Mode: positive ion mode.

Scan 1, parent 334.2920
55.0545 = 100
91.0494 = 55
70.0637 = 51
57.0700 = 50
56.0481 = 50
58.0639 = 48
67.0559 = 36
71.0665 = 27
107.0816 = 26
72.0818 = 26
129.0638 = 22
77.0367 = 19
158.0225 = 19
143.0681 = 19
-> Fragments with one fitting formula: 72.0818 C4H10N+, 70.0637 C4H8N+, 58.0639 C3H8N+, 57.0700 C4H9+, 56.0481 C3H6N+, 55.0545 C4H7+. No confident formula. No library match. RT = 106 s

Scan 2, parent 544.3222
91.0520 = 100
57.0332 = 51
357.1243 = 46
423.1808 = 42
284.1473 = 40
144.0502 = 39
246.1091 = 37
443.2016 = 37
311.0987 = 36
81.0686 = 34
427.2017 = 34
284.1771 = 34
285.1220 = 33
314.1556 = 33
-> Fragments with one fitting formula: 57.0332 C3H5O+. No confident formula. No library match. RT = 109 s

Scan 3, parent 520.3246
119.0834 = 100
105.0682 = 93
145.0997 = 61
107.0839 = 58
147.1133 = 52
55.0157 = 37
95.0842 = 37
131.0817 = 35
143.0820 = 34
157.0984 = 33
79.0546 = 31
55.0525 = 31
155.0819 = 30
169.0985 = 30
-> Fragments with one fitting formula: 79.0546 C6H7+, 55.0525 C4H7+. No confident formula. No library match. RT = 109 s

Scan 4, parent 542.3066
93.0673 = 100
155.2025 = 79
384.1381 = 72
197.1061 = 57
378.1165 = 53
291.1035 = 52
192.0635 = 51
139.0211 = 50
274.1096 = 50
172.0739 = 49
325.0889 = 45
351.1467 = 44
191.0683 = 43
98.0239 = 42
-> C29H45NNaO7+; most likely C29H45NO7 as [M+Na]+. No structure assigned. Another ion of the same compound would help confirm this. RT = 109 s.
Peak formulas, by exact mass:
  98.0239: C4H4NO2+
  384.1381: C19H23NNaO6+

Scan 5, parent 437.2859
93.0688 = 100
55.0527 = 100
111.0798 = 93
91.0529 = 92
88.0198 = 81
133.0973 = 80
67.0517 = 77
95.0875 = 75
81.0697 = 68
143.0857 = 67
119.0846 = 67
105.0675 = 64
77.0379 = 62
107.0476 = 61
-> Ion formula probably C25H41O6+. RT = 91 s.
Peak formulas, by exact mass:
  55.0527: C4H7+
  77.0379: C6H5+
  81.0697: C6H9+
  91.0529: C7H7+
  93.0688: C7H9+
  107.0476: C7H7O+
  111.0798: C7H11O+
  119.0846: C9H11+
  143.0857: C11H11+

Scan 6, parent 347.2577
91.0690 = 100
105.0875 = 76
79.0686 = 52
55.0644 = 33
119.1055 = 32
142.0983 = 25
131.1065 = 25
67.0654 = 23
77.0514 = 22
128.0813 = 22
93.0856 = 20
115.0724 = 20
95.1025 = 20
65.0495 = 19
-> Ion formula C22H35O3+; adduct and structure open. A better scan would help confirm this. Much of the strong signal is not assigned to this ion. RT = 127 s

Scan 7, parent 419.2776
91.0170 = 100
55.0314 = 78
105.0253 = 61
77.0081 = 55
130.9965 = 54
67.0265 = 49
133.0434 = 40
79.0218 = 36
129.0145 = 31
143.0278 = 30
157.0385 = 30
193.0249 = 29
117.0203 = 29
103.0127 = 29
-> Ion formula C25H39O5+; adduct and structure open. A better scan would help confirm this. Much of the strong signal is not assigned to this ion. RT = 104 s

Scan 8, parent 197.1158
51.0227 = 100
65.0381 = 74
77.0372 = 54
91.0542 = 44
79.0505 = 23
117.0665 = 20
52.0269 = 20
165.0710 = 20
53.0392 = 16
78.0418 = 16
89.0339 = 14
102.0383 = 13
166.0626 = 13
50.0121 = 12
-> C11H17O3+; most likely C11H16O3 as [M+H]+. No structure assigned. RT = 86 s.
Peak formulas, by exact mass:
  51.0227: C4H3+
  53.0392: C4H5+
  65.0381: C5H5+
  77.0372: C6H5+
  91.0542: C7H7+

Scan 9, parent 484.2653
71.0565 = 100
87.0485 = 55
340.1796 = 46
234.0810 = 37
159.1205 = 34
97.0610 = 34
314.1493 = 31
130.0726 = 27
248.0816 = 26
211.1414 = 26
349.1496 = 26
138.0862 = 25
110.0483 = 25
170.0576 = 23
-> Ion formula probably C26H39NNaO6+. Another ion of the same compound would help confirm this. RT = 92 s

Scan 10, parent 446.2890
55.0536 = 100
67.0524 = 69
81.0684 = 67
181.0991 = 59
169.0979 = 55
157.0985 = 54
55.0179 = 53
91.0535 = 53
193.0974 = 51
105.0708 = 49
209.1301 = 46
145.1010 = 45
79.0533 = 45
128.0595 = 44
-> Ion formula probably C26H40NO5+. RT = 96 s.
Peak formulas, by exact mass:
  55.0179: C3H3O+
  55.0536: C4H7+
  67.0524: C5H7+
  79.0533: C6H7+
  81.0684: C6H9+
  91.0535: C7H7+
  105.0708: C8H9+
  145.1010: C11H13+
  181.0991: C14H13+
  209.1301: C16H17+

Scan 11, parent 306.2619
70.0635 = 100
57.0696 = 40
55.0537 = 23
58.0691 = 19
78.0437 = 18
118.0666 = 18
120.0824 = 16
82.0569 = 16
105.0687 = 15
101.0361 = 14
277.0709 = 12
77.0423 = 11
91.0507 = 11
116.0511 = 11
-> C16H36NO4+; most likely C16H35NO4 as [M+H]+. No structure assigned. RT = 89 s.
Peak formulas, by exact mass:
  55.0537: C4H7+
  57.0696: C4H9+
  70.0635: C4H8N+
  105.0687: C8H9+
Possible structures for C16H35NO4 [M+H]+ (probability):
  2-[2-[2-(2-hydroxyethoxy)ethyl-octylamino]ethoxy]ethanol, CCCCCCCCN(CCOCCO)CCOCCO: 0.20
  none of these: 0.80

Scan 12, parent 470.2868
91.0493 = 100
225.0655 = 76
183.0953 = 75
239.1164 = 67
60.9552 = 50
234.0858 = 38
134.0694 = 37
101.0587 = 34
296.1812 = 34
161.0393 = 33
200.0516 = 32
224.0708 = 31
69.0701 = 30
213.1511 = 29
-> Ion formula probably C26H41NNaO5+. Another ion of the same compound would help confirm this. RT = 112 s.
Peak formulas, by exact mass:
  69.0701: C5H9+
  101.0587: C5H9O2+
  200.0516: C6H11NNaO5+
  224.0708: C14H10NO2+
  296.1812: C14H27NNaO4+

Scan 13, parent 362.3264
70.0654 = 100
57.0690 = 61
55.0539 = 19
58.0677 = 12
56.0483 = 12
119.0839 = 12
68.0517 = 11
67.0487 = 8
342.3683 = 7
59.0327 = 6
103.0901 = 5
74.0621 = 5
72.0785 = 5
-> C20H44NO4+; most likely C20H43NO4 as [M+H]+. No structure assigned. Class: Organonitrogen compounds. A better scan would help confirm this. RT = 122 s.
Peak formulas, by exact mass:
  55.0539: C4H7+
  56.0483: C3H6N+
  57.0690: C4H9+
  70.0654: C4H8N+
  119.0839: C9H11+

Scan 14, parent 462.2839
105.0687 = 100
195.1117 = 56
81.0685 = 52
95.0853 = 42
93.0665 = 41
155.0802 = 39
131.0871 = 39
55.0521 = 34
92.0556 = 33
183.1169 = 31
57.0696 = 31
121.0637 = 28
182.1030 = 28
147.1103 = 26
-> Ion formula probably C26H40NO6+. RT = 94 s

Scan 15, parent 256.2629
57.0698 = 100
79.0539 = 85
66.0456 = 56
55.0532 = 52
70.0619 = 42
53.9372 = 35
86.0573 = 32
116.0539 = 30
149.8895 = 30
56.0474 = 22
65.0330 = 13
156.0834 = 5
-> Ion formula C16H34NO+; adduct and structure open. A better scan would help confirm this. RT = 129 s.
Peak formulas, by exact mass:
  55.0532: C4H7+
  57.0698: C4H9+
  79.0539: C6H7+

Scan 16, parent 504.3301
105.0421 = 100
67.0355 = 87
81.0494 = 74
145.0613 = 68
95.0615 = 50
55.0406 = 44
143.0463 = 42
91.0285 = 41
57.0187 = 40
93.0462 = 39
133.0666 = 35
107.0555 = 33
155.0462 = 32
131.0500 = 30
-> Ion formula probably C29H46NO6+. A better scan would help confirm this. Much of the strong signal is not assigned to this ion. RT = 106 s

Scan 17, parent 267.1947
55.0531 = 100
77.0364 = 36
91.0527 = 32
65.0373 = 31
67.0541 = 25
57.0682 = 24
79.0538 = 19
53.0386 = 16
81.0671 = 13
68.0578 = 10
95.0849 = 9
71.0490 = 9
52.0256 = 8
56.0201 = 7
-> C16H27O3+; most likely C16H26O3 as [M+H]+. No structure assigned. RT = 131 s.
Peak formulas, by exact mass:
  53.0386: C4H5+
  55.0531: C4H7+
  57.0682: C4H9+
  65.0373: C5H5+
  67.0541: C5H7+
  71.0490: C4H7O+
  79.0538: C6H7+
  91.0527: C7H7+
  95.0849: C7H11+

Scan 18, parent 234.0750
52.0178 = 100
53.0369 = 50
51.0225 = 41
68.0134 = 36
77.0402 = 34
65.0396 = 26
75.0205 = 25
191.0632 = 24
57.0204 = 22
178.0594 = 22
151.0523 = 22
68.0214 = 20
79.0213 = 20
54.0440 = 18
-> Ion formula probably C12H12NO4+. The call may need more than this one scan. RT = 89 s.
Peak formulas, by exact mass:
  51.0225: C4H3+
  52.0178: C3H2N+
  53.0369: C4H5+
  65.0396: C5H5+
  68.0134: C3H2NO+

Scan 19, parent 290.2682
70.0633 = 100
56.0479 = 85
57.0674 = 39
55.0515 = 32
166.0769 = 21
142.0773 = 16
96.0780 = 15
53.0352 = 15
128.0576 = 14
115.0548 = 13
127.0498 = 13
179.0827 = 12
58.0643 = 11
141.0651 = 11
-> Ion formula probably C16H36NO3+. A better scan would help confirm this. RT = 104 s

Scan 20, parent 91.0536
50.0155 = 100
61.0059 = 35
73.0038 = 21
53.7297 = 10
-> Ion formula probably C7H7+. A better scan would help confirm this. RT = 88 s

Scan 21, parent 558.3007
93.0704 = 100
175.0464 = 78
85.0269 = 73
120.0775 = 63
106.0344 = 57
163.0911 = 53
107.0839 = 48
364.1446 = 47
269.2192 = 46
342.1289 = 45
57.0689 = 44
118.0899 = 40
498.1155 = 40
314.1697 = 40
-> Ion formula probably C29H45NNaO8+. Another ion of the same compound would help confirm this. RT = 95 s.
Peak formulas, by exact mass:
  57.0689: C4H9+
  93.0704: C7H9+
  120.0775: C6H11NNa+
  314.1697: C17H25NNaO3+
  342.1289: C17H21NNaO5+

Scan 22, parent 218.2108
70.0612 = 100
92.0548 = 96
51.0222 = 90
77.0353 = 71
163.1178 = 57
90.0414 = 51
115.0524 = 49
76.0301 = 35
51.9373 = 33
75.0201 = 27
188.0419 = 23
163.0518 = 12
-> Ion formula probably C12H28NO2+. A better scan would help confirm this. Much of the strong signal is not assigned to this ion. RT = 87 s

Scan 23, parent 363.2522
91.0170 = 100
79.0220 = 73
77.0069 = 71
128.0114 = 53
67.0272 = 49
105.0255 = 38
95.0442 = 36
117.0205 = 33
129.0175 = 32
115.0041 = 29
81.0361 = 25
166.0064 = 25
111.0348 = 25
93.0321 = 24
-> Ion formula C22H35O4+; adduct and structure open. A better scan would help confirm this. Much of the strong signal is not assigned to this ion. RT = 98 s

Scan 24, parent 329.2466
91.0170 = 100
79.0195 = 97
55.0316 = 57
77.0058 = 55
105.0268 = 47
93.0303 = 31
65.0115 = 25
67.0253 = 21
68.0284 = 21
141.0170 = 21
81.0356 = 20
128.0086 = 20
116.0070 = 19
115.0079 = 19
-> Ion formula C22H33O2+; adduct and structure open. A better scan would help confirm this. Much of the strong signal is not assigned to this ion. RT = 102 s

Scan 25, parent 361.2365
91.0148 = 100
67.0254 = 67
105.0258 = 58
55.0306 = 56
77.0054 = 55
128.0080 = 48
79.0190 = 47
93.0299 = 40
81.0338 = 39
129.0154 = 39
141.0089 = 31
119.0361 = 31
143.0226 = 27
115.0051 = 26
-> Ion formula C22H33O4+; adduct and structure open. A better scan would help confirm this. Much of the strong signal is not assigned to this ion. RT = 100 s

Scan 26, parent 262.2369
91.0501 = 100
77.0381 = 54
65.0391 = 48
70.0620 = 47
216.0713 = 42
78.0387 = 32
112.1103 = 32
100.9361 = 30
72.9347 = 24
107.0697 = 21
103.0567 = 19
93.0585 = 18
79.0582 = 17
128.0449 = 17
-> Ion formula C14H32NO3+; adduct and structure open. A better scan would help confirm this. Much of the strong signal is not assigned to this ion. RT = 89 s

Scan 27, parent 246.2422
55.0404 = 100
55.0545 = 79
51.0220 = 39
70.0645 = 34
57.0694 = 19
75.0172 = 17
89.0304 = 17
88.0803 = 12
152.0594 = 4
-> Ion formula probably C14H32NO2+. RT = 103 s.
Peak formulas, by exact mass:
  51.0220: C4H3+
  55.0545: C4H7+
  57.0694: C4H9+
  70.0645: C4H8N+

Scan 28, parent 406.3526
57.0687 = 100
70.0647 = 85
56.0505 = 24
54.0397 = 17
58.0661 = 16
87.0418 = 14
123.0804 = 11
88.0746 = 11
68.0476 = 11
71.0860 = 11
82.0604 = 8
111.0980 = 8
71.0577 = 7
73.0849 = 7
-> Ion formula probably C22H48NO5+. RT = 122 s.
Peak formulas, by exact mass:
  56.0505: C3H6N+
  57.0687: C4H9+
  58.0661: C3H8N+
  68.0476: C4H6N+
  70.0647: C4H8N+
  71.0860: C5H11+
  88.0746: C4H10NO+
  123.0804: C8H11O+
Possible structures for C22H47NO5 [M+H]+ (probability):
  CCCCCCCCCCCCN(CCO)CCOCCOCCOCCO: 0.32
  none of these: 0.68

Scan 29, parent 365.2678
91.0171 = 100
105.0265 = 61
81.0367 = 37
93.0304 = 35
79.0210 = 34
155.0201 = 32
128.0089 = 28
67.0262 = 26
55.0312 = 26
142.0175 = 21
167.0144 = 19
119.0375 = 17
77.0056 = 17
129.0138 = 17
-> Ion formula C22H37O4+; adduct and structure open. A better scan would help confirm this. Much of the strong signal is not assigned to this ion. RT = 102 s

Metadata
Sample origin: Antarctic bacteria
Mass spectrometer: Agilent QTOF
Medium: CGA
Project: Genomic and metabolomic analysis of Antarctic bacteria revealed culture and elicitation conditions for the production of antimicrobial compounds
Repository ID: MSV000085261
